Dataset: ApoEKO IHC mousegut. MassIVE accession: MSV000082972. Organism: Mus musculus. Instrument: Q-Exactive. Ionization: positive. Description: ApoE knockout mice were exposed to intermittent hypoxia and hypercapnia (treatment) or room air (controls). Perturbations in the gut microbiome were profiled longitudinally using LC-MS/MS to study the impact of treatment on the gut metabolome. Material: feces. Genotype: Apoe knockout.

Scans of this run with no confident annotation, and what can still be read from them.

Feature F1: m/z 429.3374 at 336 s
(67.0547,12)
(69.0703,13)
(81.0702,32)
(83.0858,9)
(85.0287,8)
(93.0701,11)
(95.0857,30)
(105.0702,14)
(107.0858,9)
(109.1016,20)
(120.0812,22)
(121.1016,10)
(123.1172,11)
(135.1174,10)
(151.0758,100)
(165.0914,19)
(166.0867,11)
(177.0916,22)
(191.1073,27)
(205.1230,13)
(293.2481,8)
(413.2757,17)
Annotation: Ranked ion formulas (unconfirmed): C28H45O3+ 0.63. If C28H45O3+: assigned ions: 293.2481 C19H33O2+, 205.1230 C13H17O2+, 191.1073 C12H15O2+, 177.0916 C11H13O2+, 165.0914 C10H13O2+, 151.0758 C9H11O2+, 135.1174 C10H15+, 123.1172 C9H15+, 121.1016 C9H13+, 109.1016 C8H13+, 107.0858 C8H11+, 105.0702 C8H9+, 95.0857 C7H11+, 93.0701 C7H9+, 85.0287 C4H5O2+, 83.0858 C6H11+, 81.0702 C6H9+, 69.0703 C5H9+, 67.0547 C5H7+. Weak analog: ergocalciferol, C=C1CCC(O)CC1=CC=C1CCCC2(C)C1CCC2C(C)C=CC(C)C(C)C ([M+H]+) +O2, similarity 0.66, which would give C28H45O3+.

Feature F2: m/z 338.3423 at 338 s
(58.0293,48) <C2H4NO+>
(67.0547,61) <C5H7+>
(69.0703,46) <C5H9+>
(70.0655,92) <C4H8N+>
(79.0545,32) <C6H7+>
(81.0702,57) <C6H9+>
(82.0654,34) <C5H8N+>
(83.0858,32) <C6H11+>
(84.0446,29) <C4H6NO+>
(93.0701,50) <C7H9+>
(95.0857,46) <C7H11+>
(96.0809,28) <C6H10N+>
(97.1014,26) <C7H13+>
(107.0858,29) <C8H11+>
(109.1015,46) <C8H13+>
(126.1283,100) <C8H16N+>
(154.1230,26) <C9H16NO+ (loss of C13H28)>
(166.1595,90) <C11H20N+ (loss of C11H24O)>
(180.1388,29)
(198.1498,91)
(220.1700,36)
(238.1806,94)
Annotation: Ion C22H44NO+, likely [M+H]+ of C22H43NO; structure open.

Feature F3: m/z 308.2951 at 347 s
(55.0548,8) <C4H7+>
(57.0704,4) <C4H9+>
(67.0547,5) <C5H7+>
(69.0703,10) <C5H9+>
(70.0655,5) <C4H8N+>
(71.0860,5) <C5H11+>
(72.0448,5) <C3H6NO+>
(72.0812,37) <C4H10N+>
(81.0702,10) <C6H9+>
(83.0858,9) <C6H11+>
(93.0701,4) <C7H9+>
(95.0857,8) <C7H11+>
(97.1015,6) <C7H13+>
(98.0603,33) <C5H8NO+>
(109.1015,6) <C8H13+ (loss of C12H25NO)>
(121.1016,4) <C9H13+ (loss of C11H25NO)>
(135.1174,4) <C10H15+ (loss of C10H23NO)>
(140.1076,4) <C8H14NO+ (loss of C12H24)>
(154.1230,6) <C9H16NO+ (loss of C11H22)>
(263.0821,6)
(281.0930,3)
(308.2953,100) <precursor>
Annotation: Probably FA 16:1 amide of pyrrolidine, C20H37NO, as [M+H]+.

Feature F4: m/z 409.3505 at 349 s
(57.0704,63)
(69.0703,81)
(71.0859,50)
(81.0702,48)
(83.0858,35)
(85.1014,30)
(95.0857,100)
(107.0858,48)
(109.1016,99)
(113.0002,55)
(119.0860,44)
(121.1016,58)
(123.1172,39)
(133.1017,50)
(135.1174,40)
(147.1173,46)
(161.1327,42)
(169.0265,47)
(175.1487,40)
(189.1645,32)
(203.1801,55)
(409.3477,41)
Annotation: Small ions: 161.1327 C12H17+, 147.1173 C11H15+, 135.1174 C10H15+, 133.1017 C10H13+, 123.1172 C9H15+, 121.1016 C9H13+, 119.0860 C9H11+, 109.1016 C8H13+, 107.0858 C8H11+, 95.0857 C7H11+, 85.1014 C6H13+, 83.0858 C6H11+, 81.0702 C6H9+, 71.0859 C5H11+, 69.0703 C5H9+, 57.0704 C4H9+.

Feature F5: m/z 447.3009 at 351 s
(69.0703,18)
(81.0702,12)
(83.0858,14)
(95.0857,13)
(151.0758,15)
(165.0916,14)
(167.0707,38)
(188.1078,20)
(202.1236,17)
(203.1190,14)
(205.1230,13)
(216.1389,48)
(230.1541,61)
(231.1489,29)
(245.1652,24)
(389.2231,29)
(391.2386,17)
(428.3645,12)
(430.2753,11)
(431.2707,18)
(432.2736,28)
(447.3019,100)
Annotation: Neutral losses: NH3 to 430.2753, C4H8 to 391.2386. Small ions: 95.0857 C7H11+, 83.0858 C6H11+, 81.0702 C6H9+, 69.0703 C5H9+.

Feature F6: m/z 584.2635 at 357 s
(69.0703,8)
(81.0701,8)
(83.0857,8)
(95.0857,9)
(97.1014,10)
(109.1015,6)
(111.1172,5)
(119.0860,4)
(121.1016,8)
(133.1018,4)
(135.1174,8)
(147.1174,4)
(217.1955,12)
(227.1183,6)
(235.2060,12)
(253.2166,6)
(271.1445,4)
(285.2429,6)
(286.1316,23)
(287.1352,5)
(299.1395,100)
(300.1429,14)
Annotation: Small ions: 135.1174 C10H15+, 121.1016 C9H13+, 111.1172 C8H15+, 109.1015 C8H13+, 97.1014 C7H13+, 95.0857 C7H11+, 83.0857 C6H11+, 81.0701 C6H9+, 69.0703 C5H9+.

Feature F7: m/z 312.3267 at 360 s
(55.0548,2) <C4H7+>
(57.0705,12) <C4H9+>
(67.0549,3) <C5H7+>
(69.0704,8) <C5H9+>
(71.0860,10) <C5H11+>
(73.0288,6)
(81.0703,7) <C6H9+>
(83.0860,4) <C6H11+>
(85.1015,2) <C6H13+>
(89.0600,3)
(93.0701,3) <C7H9+>
(95.0858,12) <C7H11+>
(97.1015,3) <C7H13+>
(109.1017,7) <C8H13+>
(121.1018,3) <C9H13+ (loss of C11H29NO)>
(123.1175,2) <C9H15+ (loss of C11H27NO)>
(145.1022,2)
(151.0759,3)
(159.1174,3)
(270.2798,4) <C17H36NO+ (loss of C3H6)>
(271.2844,3)
(312.3274,100) <precursor>
Annotation: Best ion formula, uncertain: C20H42NO+.

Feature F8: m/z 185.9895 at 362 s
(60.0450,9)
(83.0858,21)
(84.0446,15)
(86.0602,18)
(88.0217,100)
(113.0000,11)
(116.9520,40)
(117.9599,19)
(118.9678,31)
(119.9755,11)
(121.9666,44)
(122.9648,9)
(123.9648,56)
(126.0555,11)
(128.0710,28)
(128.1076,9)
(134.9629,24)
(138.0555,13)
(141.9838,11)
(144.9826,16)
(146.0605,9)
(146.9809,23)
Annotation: Ranked ion formulas (unconfirmed): C3H8NO4S2+ 0.13.

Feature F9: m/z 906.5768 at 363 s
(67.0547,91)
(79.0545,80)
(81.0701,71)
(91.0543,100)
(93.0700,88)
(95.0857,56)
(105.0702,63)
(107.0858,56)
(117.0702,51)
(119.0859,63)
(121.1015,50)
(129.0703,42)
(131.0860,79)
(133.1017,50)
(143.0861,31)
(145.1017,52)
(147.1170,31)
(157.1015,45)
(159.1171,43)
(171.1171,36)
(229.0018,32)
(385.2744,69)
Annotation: Small ions: 171.1171 C13H15+, 159.1171 C12H15+, 157.1015 C12H13+, 147.1170 C11H15+, 145.1017 C11H13+, 143.0861 C11H11+, 133.1017 C10H13+, 131.0860 C10H11+, 129.0703 C10H9+, 121.1015 C9H13+, 119.0859 C9H11+, 117.0702 C9H9+, 107.0858 C8H11+, 105.0702 C8H9+, 95.0857 C7H11+, 93.0700 C7H9+, 91.0543 C7H7+, 81.0701 C6H9+, 79.0545 C6H7+, 67.0547 C5H7+. Possible markers: 91.0543 (benzyl or tropylium).

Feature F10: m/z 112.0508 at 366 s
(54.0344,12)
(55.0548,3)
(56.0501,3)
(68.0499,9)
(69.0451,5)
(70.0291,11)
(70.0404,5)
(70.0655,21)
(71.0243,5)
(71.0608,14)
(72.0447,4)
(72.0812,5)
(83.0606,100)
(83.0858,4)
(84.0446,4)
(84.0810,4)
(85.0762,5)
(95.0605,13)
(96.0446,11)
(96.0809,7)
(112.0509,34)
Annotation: Ion C4H6N3O+, likely [M+H]+ of C4H5N3O; structure open.

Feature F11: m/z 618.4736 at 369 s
(57.0704,21) <C4H9+>
(69.0703,17) <C5H9+>
(71.0859,26) <C5H11+>
(81.0702,43) <C6H9+>
(85.1015,15) <C6H13+>
(95.0857,37) <C7H11+>
(109.1016,38) <C8H13+>
(121.1016,16) <C9H13+>
(123.1172,17) <C9H15+>
(126.0555,43) <C6H8NO2+>
(135.1174,41) <C10H15+>
(138.0556,100) <C7H8NO2+>
(144.0661,23) <C6H10NO3+>
(147.1174,55) <C11H15+>
(149.1329,22) <C11H17+>
(161.1327,44) <C12H17+>
(168.0660,37) <C8H10NO3+>
(175.1487,22) <C13H19+>
(186.0768,40) <C8H12NO4+>
(204.0873,76) <C8H14NO5+>
(397.3836,70) <C29H49+>
(398.3867,26)
Annotation: Ion C37H64NO6+, likely [M+H]+ of C37H63NO6; structure open. Class: Steroids and steroid derivatives.
Ranked candidates for C37H63NO6 [M+H]+: CCC(CCC(C)C1CCC2C3CC=C4CC(OC5OC(CO)C(O)C(O)C5NC(C)=O)CCC4(C)C3CCC12C)C(C)C 21%; something else 79%

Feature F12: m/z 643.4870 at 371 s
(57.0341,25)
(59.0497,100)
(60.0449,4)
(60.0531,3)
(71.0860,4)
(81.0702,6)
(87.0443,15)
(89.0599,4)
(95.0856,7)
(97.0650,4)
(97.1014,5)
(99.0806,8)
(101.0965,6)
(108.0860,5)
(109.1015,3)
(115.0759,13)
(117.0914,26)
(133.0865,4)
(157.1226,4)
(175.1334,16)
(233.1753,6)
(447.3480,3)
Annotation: Small ions: 117.0914 C6H13O2+, 115.0759 C6H11O2+, 101.0965 C6H13O+, 99.0806 C6H11O+, 95.0856 C7H11+, 87.0443 C4H7O2+, 81.0702 C6H9+, 59.0497 C3H7O+, 57.0341 C3H5O+.

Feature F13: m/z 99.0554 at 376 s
(54.0344,12) <C3H4N+ (loss of CH3NO)>
(55.0422,3)
(55.0548,11)
(56.0500,16) <C3H6N+ (loss of HNCO)>
(57.0453,27) <C2H5N2+ (loss of C2H2O)>
(57.0704,4)
(58.0293,23) <C2H4NO+ (loss of C2H3N)>
(58.0531,65)
(58.0657,25)
(59.0609,100)
(60.0449,44) <C2H6NO+ (loss of C2HN)>
(71.0608,4) <C3H7N2+ (loss of CO)>
(72.0447,22) <C3H6NO+ (loss of HCN)>
(72.0686,67)
(81.0450,48) <C4H5N2+ (loss of H2O)>
(82.0483,6)
(82.0654,29)
(83.0241,3)
(83.0857,19)
(85.0398,6) <C3H5N2O+ (loss of CH2)>
(99.0555,66) <precursor>
Annotation: Ion C4H7N2O+, likely [M+H]+ of C4H6N2O; structure open.

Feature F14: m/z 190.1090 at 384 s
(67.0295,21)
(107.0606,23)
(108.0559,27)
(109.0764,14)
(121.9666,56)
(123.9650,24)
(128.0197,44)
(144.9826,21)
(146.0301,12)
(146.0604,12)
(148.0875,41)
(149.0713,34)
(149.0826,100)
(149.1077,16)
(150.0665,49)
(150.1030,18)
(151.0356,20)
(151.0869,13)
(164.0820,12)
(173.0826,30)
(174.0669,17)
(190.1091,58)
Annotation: Best ion formula, uncertain: C9H12N5+.

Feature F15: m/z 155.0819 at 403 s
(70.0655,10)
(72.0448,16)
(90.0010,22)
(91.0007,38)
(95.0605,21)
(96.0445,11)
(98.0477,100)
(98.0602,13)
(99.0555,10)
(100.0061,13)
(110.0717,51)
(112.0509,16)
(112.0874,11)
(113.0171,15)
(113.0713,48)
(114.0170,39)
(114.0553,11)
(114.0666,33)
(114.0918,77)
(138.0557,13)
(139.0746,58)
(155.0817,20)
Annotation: Ion C7H11N2O2+, likely [M+H]+ of C7H10N2O2; structure open.

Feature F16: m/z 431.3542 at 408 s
(57.0705,27) <C4H9+>
(69.0704,14) <C5H9+>
(71.0859,25) <C5H11+>
(81.0702,15) <C6H9+>
(83.0858,15) <C6H11+>
(85.1014,17) <C6H13+>
(95.0858,10) <C7H11+>
(97.1015,10) <C7H13+>
(119.0861,15) <C9H11+>
(137.0603,9) <C8H9O2+>
(151.0758,28) <C9H11O2+>
(165.0553,9) <C9H9O3+>
(165.0915,23) <C10H13O2+>
(166.0631,8)
(167.0707,100) <C9H11O3+>
(168.0742,9)
(177.0917,9) <C11H13O2+>
(193.0868,8) <C11H13O3+>
(203.1075,8) <C13H15O2+>
(205.1229,16) <C13H17O2+>
(207.1026,13) <C12H15O3+>
(431.3526,26) <precursor>
Annotation: Ion C28H47O3+, likely [M+H]+ of C28H46O3; structure open.
Ranked candidates for C28H46O3 [M+H]+: CC(=CCC1=C(O)C(C)=C(C)C(=O)C1=O)CCCC(C)CCCC(C)CCCC(C)C 25%; CC1=C(C)C2=C(CCC(C)(CCCC(C)CCCC(C)CCCC(C)C)O2)C(=O)C1=O 19%; 2-hexadecyl-2,7,8-trimethyl-3,4-dihydrochromene-5,6-dione, CCCCCCCCCCCCCCCCC1(C)CCC2=C(O1)C(C)=C(C)C(=O)C2=O 3%; something else 53%

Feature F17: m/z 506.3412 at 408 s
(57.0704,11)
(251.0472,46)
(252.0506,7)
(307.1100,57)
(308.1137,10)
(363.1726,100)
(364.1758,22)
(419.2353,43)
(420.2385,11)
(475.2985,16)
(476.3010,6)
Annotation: Neutral losses: CH5N to 475.2985. Small ions: 57.0704 C4H9+.

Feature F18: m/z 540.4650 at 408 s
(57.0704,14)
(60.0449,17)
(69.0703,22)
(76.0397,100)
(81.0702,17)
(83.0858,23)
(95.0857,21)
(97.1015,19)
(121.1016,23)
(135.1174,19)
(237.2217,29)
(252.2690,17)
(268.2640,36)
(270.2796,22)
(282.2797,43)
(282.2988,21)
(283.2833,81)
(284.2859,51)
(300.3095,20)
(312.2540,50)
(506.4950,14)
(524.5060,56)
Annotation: Small ions: 135.1174 C10H15+, 121.1016 C9H13+, 97.1015 C7H13+, 95.0857 C7H11+, 83.0858 C6H11+, 81.0702 C6H9+, 76.0397 C2H6NO2+, 69.0703 C5H9+, 60.0449 C2H6NO+, 57.0704 C4H9+.

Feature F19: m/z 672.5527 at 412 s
(60.0449,25) <C2H6NO+>
(69.0703,12) <C5H9+>
(81.0702,15) <C6H9+>
(83.0858,13) <C6H11+>
(95.0857,19) <C7H11+>
(97.1014,25) <C7H13+>
(106.0502,74) <C3H8NO3+>
(109.1016,10) <C8H13+>
(116.0346,10) <C4H6NO3+>
(121.1016,10) <C9H13+>
(135.1174,10) <C10H15+>
(145.0613,100) <C5H9N2O3+>
(233.2269,21) <C17H29+>
(251.2373,22) <C17H31O+>
(280.2640,50) <C18H34NO+>
(298.2745,10) <C18H36NO2+>
(308.2589,97) <C19H34NO2+>
(309.2623,20)
(326.2693,21) <C19H36NO3+>
(330.2646,16) <C18H36NO4+>
(395.2911,34)
(413.3018,29) <C22H41N2O5+>
Annotation: [M+NH4]+ of C37H70N2O7; a weak lead is CC(C)CCCCCCCCCCCC(=O)OC(CCCCCCCCCCCC(C)C)CC(=O)NCC(=O)NC(CO)C(=O)O or something close to it. Class: Carboxylic acids and derivatives.
Ranked candidates for C37H70N2O7 [M+NH4]+: CC(C)CCCCCCCCCCCC(=O)OC(CCCCCCCCCCCC(C)C)CC(=O)NCC(=O)NC(CO)C(=O)O 20%; something else 80%

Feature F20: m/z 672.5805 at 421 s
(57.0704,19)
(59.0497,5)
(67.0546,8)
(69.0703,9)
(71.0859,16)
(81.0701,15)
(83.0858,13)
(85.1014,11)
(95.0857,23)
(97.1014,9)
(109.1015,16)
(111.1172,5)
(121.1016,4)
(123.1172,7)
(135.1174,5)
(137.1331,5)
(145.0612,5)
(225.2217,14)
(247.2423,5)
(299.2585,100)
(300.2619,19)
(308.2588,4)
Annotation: Small ions: 145.0612 C5H9N2O3+, 123.1172 C9H15+, 109.1015 C8H13+, 97.1014 C7H13+, 95.0857 C7H11+, 85.1014 C6H13+, 83.0858 C6H11+, 81.0701 C6H9+, 71.0859 C5H11+, 69.0703 C5H9+, 67.0546 C5H7+, 57.0704 C4H9+. Ranked ion formulas (unconfirmed): C39H78NO7+ 0.42.

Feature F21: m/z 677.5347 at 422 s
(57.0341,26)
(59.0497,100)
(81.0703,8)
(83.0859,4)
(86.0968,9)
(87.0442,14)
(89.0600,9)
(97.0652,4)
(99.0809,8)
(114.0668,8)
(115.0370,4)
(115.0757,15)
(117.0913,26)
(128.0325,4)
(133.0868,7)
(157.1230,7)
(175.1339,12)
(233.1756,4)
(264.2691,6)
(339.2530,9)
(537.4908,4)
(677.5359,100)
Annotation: Small ions: 157.1230 C9H17O2+, 133.0868 C6H13O3+, 117.0913 C6H13O2+, 115.0757 C6H11O2+, 114.0668 C4H8N3O+, 99.0809 C6H11O+, 89.0600 C4H9O2+, 87.0442 C4H7O2+, 86.0968 C5H12N+, 81.0703 C6H9+, 59.0497 C3H7O+, 57.0341 C3H5O+.

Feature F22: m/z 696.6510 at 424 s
(57.0341,8) <C3H5O+>
(57.0704,12) <C4H9+>
(59.0497,30) <C3H7O+>
(60.0449,100) <C2H6NO+>
(67.0546,11) <C5H7+>
(69.0703,12) <C5H9+>
(71.0860,9) <C5H11+>
(81.0701,14) <C6H9+>
(83.0858,14) <C6H11+>
(95.0857,21) <C7H11+>
(109.1016,10) <C8H13+>
(117.0914,9) <C6H13O2+>
(119.0861,12) <C9H11+>
(121.1014,12) <C9H13+>
(262.2533,56) <C18H32N+>
(263.2371,11) <C18H31O+>
(263.2569,10)
(280.2639,50) <C18H34NO+>
(281.2673,9)
(298.2743,19) <C18H36NO2+>
(678.6393,22) <C43H84NO4+ (loss of H2O)>
(679.6417,14)
Annotation: Ion C43H86NO5+, likely [M+H]+ of C43H85NO5; structure open.
